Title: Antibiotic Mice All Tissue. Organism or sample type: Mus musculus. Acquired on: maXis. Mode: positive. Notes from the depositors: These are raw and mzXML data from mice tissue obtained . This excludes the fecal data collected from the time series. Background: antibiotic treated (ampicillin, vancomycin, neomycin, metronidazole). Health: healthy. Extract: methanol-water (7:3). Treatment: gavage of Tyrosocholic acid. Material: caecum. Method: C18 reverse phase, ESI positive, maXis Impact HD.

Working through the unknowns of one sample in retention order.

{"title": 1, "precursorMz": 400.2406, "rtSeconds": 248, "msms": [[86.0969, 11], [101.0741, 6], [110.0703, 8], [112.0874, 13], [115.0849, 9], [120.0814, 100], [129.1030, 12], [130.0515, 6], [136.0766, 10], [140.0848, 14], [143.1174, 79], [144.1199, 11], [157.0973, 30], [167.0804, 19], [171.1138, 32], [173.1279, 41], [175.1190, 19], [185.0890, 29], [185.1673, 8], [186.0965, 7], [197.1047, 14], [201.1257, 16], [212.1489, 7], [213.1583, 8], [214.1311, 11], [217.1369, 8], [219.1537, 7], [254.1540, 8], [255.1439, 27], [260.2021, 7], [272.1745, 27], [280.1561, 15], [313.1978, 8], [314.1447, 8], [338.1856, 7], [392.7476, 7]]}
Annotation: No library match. No formula scored well. By mass alone: 129.1030 C6H13N2O+, 115.0849 C5H11N2O+, 86.0969 C5H12N+.

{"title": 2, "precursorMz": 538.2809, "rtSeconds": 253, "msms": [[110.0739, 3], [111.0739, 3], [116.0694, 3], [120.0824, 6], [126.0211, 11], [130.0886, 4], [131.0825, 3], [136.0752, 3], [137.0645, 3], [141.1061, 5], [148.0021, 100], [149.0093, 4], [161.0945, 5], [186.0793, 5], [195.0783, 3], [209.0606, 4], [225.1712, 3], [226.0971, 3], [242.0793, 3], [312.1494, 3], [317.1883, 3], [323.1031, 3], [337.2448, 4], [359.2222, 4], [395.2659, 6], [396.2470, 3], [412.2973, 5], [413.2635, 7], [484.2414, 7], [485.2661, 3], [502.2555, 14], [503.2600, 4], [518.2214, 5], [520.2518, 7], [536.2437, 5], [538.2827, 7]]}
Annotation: [M+Na]+ of C26H45NO7S; a weak lead is Taurocholic acid, CC(CCC(=O)NCCS(=O)(=O)O)C1CCC2C3C(O)CC4CC(O)CCC4(C)C3CC(O)C12C or something close to it. Class: Steroids and steroid derivatives.
Peak assignments: m/z 126.0211 C2H8NO3S+; m/z 161.0945 C11H13O+; m/z 413.2635 C24H38NaO4+; m/z 538.2827 C26H45NNaO7S+ precursor
Possible structures for C26H45NO7S [M+Na]+ (probability): taurohyocholic acid, CC(CCC(=O)NCCS(=O)(=O)O)C1CCC2C3C(O)C(O)C4CC(O)CCC4(C)C3CCC12C 0.10; Taurocholic acid, CC(CCC(=O)NCCS(=O)(=O)O)C1CCC2C3C(O)CC4CC(O)CCC4(C)C3CC(O)C12C 0.05; CC(CCC(=O)NCCS(=O)(=O)O)C1CCC2C3C(O)CC4CC(O)CCC4(C)C3(O)CCC12C 0.04; none of these 0.81

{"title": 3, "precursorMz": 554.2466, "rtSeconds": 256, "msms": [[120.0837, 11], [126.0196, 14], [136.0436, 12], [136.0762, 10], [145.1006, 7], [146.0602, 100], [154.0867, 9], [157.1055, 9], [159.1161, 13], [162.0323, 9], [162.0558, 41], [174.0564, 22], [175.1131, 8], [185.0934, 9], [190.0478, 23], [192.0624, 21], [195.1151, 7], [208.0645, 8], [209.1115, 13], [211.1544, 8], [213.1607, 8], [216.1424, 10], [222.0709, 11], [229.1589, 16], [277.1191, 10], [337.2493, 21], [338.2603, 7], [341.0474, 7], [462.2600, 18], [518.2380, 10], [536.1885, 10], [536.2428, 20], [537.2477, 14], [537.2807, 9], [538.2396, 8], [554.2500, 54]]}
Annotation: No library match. No formula scored well. By mass alone: 159.1161 C12H15+, 154.0867 C8H12NO2+, 145.1006 C11H13+, 136.0762 C8H10NO+.

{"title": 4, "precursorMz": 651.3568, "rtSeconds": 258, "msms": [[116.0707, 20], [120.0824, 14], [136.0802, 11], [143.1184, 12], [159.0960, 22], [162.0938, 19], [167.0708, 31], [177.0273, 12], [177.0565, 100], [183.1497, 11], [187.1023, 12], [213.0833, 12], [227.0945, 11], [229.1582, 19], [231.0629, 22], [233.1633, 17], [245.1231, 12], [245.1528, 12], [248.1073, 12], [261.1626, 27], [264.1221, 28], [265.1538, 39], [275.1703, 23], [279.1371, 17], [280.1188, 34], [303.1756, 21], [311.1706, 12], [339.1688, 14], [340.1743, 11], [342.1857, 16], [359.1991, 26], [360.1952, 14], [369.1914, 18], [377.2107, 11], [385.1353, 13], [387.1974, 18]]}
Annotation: Ion C32H51N4O10+, likely [M+H]+ of C32H50N4O10; structure open. A better scan would help confirm this.
Peak assignments: m/z 116.0707 C5H10NO2+; m/z 143.1184 C7H15N2O+; m/z 167.0708 C9H11O3+; m/z 177.0565 C13H7N+•; m/z 183.1497 C10H19N2O+; m/z 213.0833 C4H13N4O6+; m/z 227.0945 C14H13NO2+•; m/z 229.1582 C16H21O+; m/z 233.1633 C14H21N2O+; m/z 245.1231 C9H17N4O4+; m/z 245.1528 C16H21O2+; m/z 248.1073 C17H14NO+; m/z 261.1626 C20H21+; m/z 264.1221 C14H18NO4+; m/z 265.1538 C14H21N2O3+; m/z 275.1703 C11H23N4O4+; m/z 279.1371 C19H19O2+; m/z 280.1188 C14H18NO5+; m/z 303.1756 C22H23O+; m/z 339.1688 C20H23N2O3+; m/z 340.1743 C17H26NO6+; m/z 359.1991 C13H31N2O9+; m/z 360.1952 C12H30N3O9+; m/z 385.1353 C15H21N4O8+
Possible structures for C32H50N4O10 [M+H]+ (probability): CC(C)CC(NC(=O)C(Cc1ccccc1)NCC(=O)C(O)C(O)C(O)CO)C(=O)NC(CC(C)C)C(=O)N1CCCC1C(=O)O (in silico) 0.13; none of these 0.87

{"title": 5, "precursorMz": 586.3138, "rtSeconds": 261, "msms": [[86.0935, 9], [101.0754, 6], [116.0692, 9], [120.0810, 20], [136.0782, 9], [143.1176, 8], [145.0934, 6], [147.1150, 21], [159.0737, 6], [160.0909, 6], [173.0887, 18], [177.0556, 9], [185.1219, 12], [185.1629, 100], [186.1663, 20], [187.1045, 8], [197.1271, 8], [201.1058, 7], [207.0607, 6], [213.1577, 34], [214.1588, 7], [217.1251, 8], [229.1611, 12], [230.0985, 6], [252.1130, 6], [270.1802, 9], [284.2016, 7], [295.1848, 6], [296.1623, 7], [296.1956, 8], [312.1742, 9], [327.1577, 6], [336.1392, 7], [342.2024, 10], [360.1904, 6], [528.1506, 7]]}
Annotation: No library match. No formula scored well. By mass alone: 116.0692 C5H10NO2+.

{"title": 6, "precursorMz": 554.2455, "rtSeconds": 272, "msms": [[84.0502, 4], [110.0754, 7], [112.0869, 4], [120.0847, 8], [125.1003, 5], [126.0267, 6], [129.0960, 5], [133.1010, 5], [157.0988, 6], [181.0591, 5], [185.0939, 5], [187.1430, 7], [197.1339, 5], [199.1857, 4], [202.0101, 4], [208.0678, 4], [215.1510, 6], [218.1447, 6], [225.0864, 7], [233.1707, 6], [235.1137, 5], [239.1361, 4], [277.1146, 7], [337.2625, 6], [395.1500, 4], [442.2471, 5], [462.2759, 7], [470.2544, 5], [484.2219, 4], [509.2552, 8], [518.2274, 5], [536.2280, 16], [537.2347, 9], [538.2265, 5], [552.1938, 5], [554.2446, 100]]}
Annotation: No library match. No formula scored well. Precursor loses 2 H2O to 518.2274. By mass alone: 133.1010 C10H13+.

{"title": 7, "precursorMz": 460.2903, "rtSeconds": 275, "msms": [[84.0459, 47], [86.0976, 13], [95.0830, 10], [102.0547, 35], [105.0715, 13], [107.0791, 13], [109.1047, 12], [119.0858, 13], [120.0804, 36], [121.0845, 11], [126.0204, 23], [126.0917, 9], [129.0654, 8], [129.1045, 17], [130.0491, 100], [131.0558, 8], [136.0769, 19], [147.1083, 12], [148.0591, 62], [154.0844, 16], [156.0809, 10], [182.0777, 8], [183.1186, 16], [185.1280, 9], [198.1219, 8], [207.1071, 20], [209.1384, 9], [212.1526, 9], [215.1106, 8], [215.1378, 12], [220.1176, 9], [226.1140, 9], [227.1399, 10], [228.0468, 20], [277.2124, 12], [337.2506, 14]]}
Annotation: Tentative composition C23H42NO8+. A better scan would help confirm this.

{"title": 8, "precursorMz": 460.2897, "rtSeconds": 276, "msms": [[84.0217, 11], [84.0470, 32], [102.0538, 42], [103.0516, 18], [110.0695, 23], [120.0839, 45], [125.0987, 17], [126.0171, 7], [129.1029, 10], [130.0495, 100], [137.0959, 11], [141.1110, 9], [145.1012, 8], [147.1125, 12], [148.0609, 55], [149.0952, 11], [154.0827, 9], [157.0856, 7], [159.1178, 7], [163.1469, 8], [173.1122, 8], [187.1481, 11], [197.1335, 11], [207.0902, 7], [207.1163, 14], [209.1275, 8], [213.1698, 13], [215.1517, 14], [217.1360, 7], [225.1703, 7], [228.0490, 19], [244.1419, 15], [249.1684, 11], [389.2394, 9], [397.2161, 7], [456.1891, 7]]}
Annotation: Tentative composition C23H42NO8+. A better scan would help confirm this.
Peak assignments: m/z 102.0538 C4H8NO2+; m/z 126.0171 C5H4NO3+; m/z 130.0495 C5H8NO3+; m/z 137.0959 C9H13O+; m/z 145.1012 C11H13+; m/z 148.0609 C5H10NO4+; m/z 149.0952 C10H13O+; m/z 157.0856 C8H13O3+; m/z 163.1469 C12H19+; m/z 187.1481 C14H19+; m/z 207.1163 C16H15+; m/z 228.0490 C9H10NO6+; m/z 249.1684 C12H25O5+

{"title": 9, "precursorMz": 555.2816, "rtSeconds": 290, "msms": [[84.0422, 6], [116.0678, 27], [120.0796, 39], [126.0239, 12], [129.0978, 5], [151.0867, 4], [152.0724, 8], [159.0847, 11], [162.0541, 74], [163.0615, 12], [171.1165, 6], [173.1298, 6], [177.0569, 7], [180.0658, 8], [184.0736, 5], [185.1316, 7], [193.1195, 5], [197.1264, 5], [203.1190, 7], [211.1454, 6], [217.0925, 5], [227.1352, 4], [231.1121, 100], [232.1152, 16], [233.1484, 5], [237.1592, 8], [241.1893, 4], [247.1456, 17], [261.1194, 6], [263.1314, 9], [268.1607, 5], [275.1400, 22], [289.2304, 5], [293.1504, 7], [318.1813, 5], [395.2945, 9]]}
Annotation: Ion C29H39N4O7+, likely [M+H]+ of C29H38N4O7; structure open.
Peak assignments: m/z 151.0867 C8H11N2O+; m/z 162.0541 C9H8NO2+; m/z 163.0615 C7H7N4O+; m/z 171.1165 C13H15+; m/z 180.0658 C9H10NO3+; m/z 185.1316 C14H17+; m/z 197.1264 C10H17N2O2+; m/z 217.0925 C7H13N4O4+; m/z 227.1352 C6H19N4O5+; m/z 231.1121 C13H15N2O2+; m/z 233.1484 C10H21N2O4+; m/z 237.1592 C13H21N2O2+; m/z 241.1893 C13H25N2O2+; m/z 247.1456 C19H19+; m/z 261.1194 C9H17N4O5+; m/z 318.1813 C17H24N3O3+; m/z 395.2945 C27H39O2+
Possible structures for C29H38N4O7 [M+H]+ (probability): CC(C)CC(N)C(=O)NC(C(=O)NC(Cc1ccccc1)C(=O)N1CCCC1C(=O)O)C(O)c1ccc(O)cc1 (in silico) 0.14; CC(C)CC(NC(=O)C(N)C(O)c1ccc(O)cc1)C(=O)NC(Cc1ccccc1)C(=O)N1CCCC1C(=O)O (in silico) 0.03; none of these 0.83

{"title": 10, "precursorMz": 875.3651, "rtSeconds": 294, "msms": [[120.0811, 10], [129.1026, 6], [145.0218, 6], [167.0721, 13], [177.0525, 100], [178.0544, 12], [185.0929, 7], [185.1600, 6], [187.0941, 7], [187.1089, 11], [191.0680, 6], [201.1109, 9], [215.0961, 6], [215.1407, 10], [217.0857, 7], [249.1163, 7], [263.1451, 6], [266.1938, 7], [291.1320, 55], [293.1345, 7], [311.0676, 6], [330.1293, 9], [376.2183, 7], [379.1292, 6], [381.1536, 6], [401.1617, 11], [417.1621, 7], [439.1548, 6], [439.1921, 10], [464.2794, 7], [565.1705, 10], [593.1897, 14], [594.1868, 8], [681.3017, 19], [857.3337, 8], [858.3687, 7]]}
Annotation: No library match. No formula scored well. By mass alone: 129.1026 C6H13N2O+.

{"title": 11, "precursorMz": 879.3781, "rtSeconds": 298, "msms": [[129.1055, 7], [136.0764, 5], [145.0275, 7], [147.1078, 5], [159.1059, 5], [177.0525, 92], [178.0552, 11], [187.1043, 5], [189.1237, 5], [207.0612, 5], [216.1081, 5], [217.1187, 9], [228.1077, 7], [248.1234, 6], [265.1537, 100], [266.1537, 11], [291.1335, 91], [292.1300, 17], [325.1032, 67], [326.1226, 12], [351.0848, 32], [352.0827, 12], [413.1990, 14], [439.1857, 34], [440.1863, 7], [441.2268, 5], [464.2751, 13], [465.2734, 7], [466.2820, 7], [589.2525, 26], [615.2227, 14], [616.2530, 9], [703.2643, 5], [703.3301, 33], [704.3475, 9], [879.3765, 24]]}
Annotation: Ion C48H55N4O12+, likely [M+H]+ of C48H54N4O12; structure open.
Peak assignments: m/z 136.0764 C8H10NO+; m/z 145.0275 C9H5O2+; m/z 177.0525 C8H7N3O2+•; m/z 189.1237 C8H17N2O3+; m/z 207.0612 C6H11N2O6+; m/z 217.1187 C9H17N2O4+; m/z 228.1077 C7H18NO7+; m/z 248.1234 C9H18N3O5+; m/z 265.1537 C14H21N2O3+; m/z 266.1537 C18H20NO+; m/z 291.1335 C15H19N2O4+; m/z 325.1032 C14H17N2O7+; m/z 326.1226 C15H20NO7+; m/z 465.2734 C28H37N2O4+; m/z 616.2530 C35H38NO9+; m/z 879.3765 C48H55N4O12+ precursor
Possible structures for C48H54N4O12 [M+H]+ (probability): COc1cc(C=CC(=O)NCCCCNC(=O)C=Cc2cc(OC)c3c(c2)C(C(=O)NCCCCNC(=O)C=Cc2ccc(O)c(OC)c2)C(c2ccc(O)c(OC)c2)O3)ccc1O (in silico) 0.12; none of these 0.88

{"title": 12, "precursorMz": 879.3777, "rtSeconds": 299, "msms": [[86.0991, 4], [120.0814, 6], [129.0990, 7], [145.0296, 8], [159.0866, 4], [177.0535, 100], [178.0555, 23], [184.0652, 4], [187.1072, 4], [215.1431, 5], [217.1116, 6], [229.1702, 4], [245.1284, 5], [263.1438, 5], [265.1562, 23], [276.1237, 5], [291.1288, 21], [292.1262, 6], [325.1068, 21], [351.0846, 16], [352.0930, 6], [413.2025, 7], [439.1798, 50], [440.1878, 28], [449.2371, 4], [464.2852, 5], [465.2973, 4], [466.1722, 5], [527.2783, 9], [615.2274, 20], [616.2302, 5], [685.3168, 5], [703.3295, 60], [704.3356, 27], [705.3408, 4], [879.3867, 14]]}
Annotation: Tentative composition C48H55N4O12+.
Peak assignments: m/z 159.0866 C5H11N4O2+; m/z 177.0535 C10H9O3+; m/z 187.1072 C8H15N2O3+; m/z 215.1431 C15H19O+; m/z 229.1702 C15H21N2+; m/z 245.1284 C14H17N2O2+; m/z 263.1438 C19H19O+; m/z 276.1237 C15H18NO4+; m/z 291.1288 C10H19N4O6+; m/z 464.2852 C22H42NO9+; m/z 879.3867 C48H55N4O12+ precursor

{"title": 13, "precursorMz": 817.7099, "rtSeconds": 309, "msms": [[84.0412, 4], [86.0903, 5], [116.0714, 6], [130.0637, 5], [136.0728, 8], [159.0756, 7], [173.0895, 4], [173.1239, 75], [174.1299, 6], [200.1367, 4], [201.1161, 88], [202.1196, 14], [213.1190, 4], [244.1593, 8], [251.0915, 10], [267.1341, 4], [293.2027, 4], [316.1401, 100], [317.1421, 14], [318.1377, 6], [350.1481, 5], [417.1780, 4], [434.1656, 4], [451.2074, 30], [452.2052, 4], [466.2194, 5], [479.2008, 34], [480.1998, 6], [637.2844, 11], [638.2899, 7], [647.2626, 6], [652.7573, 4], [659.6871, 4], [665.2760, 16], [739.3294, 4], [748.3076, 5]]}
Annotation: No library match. No formula scored well. By mass alone: 159.0756 C6H11N2O3+, 116.0714 C5H10NO2+.

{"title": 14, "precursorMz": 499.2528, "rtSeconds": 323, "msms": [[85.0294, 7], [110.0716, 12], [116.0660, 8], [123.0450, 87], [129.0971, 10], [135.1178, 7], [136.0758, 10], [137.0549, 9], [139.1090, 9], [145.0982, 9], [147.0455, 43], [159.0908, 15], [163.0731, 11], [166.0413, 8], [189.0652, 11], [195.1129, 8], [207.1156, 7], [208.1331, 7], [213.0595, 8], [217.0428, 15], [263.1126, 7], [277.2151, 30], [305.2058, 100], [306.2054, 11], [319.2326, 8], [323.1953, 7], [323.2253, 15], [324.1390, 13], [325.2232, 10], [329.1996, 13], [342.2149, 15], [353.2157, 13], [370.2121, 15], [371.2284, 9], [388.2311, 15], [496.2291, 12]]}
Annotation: Composition C25H39O10+; not identified further. A better scan would help confirm this.

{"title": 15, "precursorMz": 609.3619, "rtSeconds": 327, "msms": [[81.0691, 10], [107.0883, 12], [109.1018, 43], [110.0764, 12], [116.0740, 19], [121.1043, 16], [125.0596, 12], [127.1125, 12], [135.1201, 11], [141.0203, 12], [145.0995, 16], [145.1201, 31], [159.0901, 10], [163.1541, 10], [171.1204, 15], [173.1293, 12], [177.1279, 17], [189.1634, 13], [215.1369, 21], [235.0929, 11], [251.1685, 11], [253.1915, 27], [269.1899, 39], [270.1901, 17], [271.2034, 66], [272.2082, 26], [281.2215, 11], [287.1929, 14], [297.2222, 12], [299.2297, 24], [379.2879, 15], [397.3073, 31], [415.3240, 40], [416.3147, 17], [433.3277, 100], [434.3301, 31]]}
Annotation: Tentative composition C33H53O10+. A better scan would help confirm this.

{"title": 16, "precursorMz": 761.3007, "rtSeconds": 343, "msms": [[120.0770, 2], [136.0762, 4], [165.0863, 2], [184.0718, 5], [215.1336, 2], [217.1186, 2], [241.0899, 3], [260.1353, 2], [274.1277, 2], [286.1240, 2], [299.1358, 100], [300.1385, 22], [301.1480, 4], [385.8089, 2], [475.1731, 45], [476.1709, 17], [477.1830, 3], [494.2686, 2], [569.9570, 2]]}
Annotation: Tentative composition C39H45N4O12+.
Peak assignments: m/z 184.0718 C7H10N3O3+
Possible structures for C39H44N4O12 [M+H]+ (probability): Bilirubin glucuronide, C=CC1=C(C)C(=Cc2[nH]c(Cc3[nH]c(C=C4NC(=O)C(C)=C4C=C)c(C)c3CCC(=O)O)c(CCC(=O)OC3OC(C(=O)O)C(O)C(O)C3O)c2C)NC1=O 0.30; mono(glucosyluronic acid)bilirubin, C=CC1=C(C)C(=Cc2[nH]c(Cc3[nH]c(C=C4NC(=O)C(C)=C4C=C)c(C)c3CCC(=O)OC3OC(C(=O)O)C(O)C(O)C3O)c(CCC(=O)O)c2C)NC1=O 0.12; C=CC1=C(C)C(=Cc2[nH]c(Cc3[nH]c(C=C4NC(=O)C(C)=C4C=C)c(C)c3CCC(=O)O)c(CCC(=O)OC3C(O)OC(C(=O)O)C(O)C3O)c2C)NC1=O 0.08; none of these 0.50
